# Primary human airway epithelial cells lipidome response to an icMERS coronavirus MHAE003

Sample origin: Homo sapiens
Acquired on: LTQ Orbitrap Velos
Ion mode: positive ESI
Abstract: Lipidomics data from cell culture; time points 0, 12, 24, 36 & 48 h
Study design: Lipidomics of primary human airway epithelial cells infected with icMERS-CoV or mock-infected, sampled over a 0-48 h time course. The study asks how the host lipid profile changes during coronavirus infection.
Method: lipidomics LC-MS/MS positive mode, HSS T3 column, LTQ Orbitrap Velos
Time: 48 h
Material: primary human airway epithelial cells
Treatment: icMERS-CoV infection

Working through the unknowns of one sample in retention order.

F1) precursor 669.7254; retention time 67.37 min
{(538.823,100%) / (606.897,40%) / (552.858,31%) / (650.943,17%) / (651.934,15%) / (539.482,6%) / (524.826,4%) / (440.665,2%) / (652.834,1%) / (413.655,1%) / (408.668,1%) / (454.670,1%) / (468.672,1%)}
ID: Reads as inorganic or metal-containing ion. A better scan would help confirm this.

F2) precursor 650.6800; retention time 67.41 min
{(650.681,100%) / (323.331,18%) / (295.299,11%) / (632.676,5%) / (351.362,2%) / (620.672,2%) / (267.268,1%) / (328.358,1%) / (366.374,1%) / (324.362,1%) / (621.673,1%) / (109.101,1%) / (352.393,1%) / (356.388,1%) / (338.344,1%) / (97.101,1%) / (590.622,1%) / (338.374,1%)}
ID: Tentative composition C43H88NO2+.
Peaks:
650.681 = C43H88NO2+ (precursor)
620.672 = C42H86NO+
590.622 = C40H80NO+
366.374 = C24H48NO+
356.388 = C23H50NO+
352.393 = C24H50N+
351.362 = C24H47O+
338.344 = C22H44NO+
328.358 = C21H46NO+
324.362 = C22H46N+
323.331 = C22H43O+
295.299 = C20H39O+
267.268 = C18H35O+
109.101 = C8H13+
97.101 = C7H13+

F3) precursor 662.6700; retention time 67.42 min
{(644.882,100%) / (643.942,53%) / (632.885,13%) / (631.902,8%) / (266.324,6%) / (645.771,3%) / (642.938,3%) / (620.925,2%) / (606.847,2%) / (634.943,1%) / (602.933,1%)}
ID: Tentative composition C44H86NO2+. What was isolated is the M+2 isotope of that ion.

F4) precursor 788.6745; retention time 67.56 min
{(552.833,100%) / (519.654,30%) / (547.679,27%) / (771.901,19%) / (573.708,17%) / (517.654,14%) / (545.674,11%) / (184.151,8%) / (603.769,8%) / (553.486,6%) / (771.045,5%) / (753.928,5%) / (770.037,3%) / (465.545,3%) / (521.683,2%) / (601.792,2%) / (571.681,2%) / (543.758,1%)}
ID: Tentative composition C49H90NO6+. A better scan would help confirm this. Some main peaks are unassigned, so the spectrum may be mixed.

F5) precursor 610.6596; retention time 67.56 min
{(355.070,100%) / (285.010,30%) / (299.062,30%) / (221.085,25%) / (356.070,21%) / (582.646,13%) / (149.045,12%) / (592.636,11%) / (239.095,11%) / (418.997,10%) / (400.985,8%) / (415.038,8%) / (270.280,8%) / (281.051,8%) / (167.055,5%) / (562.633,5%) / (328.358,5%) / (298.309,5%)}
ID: Reads as siloxane background ion.

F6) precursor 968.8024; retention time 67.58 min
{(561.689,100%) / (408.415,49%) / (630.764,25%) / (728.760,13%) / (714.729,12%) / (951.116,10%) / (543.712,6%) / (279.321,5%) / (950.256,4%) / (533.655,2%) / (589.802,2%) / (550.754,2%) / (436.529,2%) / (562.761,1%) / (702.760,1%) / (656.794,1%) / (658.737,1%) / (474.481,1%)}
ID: Tentative composition C57H111NO8P+. A better scan would help confirm this.

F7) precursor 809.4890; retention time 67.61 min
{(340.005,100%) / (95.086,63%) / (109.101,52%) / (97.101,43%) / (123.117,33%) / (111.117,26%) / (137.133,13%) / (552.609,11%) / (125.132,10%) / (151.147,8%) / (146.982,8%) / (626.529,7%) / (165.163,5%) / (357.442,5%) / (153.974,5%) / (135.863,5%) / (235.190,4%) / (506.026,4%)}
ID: Fragments with one fitting formula: 137.133 C10H17+, 125.132 C9H17+, 123.117 C9H15+, 111.117 C8H15+, 109.101 C8H13+, 97.101 C7H13+, 95.086 C7H11+.

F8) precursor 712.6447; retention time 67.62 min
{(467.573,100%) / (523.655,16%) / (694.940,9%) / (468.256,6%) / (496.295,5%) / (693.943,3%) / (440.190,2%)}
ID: The ion is C43H86NO6+. A better scan would help confirm this.

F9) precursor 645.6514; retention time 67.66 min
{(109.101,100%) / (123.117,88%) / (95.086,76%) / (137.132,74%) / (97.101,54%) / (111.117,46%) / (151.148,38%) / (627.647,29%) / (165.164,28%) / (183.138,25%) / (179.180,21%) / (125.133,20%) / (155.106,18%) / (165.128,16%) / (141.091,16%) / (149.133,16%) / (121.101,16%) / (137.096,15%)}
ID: Tentative composition C44H85O2+.
Peaks:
627.647 = C44H83O+
183.138 = C11H19O2+
179.180 = C13H23+
165.164 = C12H21+
165.128 = C11H17O+
155.106 = C9H15O2+
151.148 = C11H19+
149.133 = C11H17+
141.091 = C8H13O2+
137.132 = C10H17+
137.096 = C9H13O+
125.133 = C9H17+
123.117 = C9H15+
121.101 = C9H13+
111.117 = C8H15+
109.101 = C8H13+
97.101 = C7H13+
95.086 = C7H11+

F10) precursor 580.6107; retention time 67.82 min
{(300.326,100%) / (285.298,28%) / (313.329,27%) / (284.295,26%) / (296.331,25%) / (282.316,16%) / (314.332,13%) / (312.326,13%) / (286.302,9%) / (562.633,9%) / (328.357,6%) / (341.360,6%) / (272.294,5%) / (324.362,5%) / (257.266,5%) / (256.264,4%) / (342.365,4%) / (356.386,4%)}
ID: Reads as inorganic or metal-containing ion. A better scan would help confirm this.

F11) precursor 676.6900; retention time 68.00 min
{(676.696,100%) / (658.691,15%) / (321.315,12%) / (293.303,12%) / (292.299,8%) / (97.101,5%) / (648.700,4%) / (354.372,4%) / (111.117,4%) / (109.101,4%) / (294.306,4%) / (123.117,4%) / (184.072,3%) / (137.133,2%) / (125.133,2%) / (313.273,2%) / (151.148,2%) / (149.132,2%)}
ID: Mass differences fit CO to 648.700. Fragments with one fitting formula: 151.148 C11H19+, 149.132 C11H17+, 137.133 C10H17+, 125.133 C9H17+, 123.117 C9H15+, 111.117 C8H15+, 109.101 C8H13+, 97.101 C7H13+.

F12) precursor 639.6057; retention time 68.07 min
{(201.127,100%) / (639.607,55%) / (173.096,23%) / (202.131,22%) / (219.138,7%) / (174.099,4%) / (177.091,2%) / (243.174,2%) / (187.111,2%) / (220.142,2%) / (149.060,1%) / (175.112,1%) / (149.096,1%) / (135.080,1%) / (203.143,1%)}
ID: Ranked ion formulas (unconfirmed): C44H79O2+, score 0.71; C39H79N2O4+, score 0.14. If right, neutral C44H78O2, [M+H]+. Under C44H79O2+: fragment formulas: 219.138 C14H19O2+, 201.127 C14H17O+, 173.096 C12H13O+.

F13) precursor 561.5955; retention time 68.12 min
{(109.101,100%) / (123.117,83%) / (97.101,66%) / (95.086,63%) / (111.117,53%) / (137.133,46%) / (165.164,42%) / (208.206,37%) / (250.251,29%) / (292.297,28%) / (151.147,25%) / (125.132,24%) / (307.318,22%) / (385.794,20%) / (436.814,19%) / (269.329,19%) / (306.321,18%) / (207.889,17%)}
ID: Tentative composition C39H77O+. A better scan would help confirm this.
Peaks:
165.164 = C12H21+
137.133 = C10H17+
125.132 = C9H17+
123.117 = C9H15+
111.117 = C8H15+
109.101 = C8H13+
97.101 = C7H13+
95.086 = C7H11+
Candidates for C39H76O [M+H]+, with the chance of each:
nonatriacont-30-en-2-one, CCCCCCCCC=CCCCCCCCCCCCCCCCCCCCCCCCCCCCC(C)=O: 0.29
nonatriaconta-9,30-dien-20-ol, CCCCCCCCC=CCCCCCCCCCC(O)CCCCCCCCCC=CCCCCCCCC: 0.04
something else: 0.67

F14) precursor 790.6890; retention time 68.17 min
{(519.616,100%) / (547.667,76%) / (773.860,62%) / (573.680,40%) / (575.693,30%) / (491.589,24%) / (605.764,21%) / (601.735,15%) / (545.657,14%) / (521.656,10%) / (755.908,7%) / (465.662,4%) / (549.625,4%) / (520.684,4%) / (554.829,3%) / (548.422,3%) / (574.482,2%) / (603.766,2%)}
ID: The ion is C49H92NO6+. A better scan would help confirm this.

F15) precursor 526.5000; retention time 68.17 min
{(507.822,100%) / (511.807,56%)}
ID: Reads as inorganic or metal-containing ion. A better scan would help confirm this.
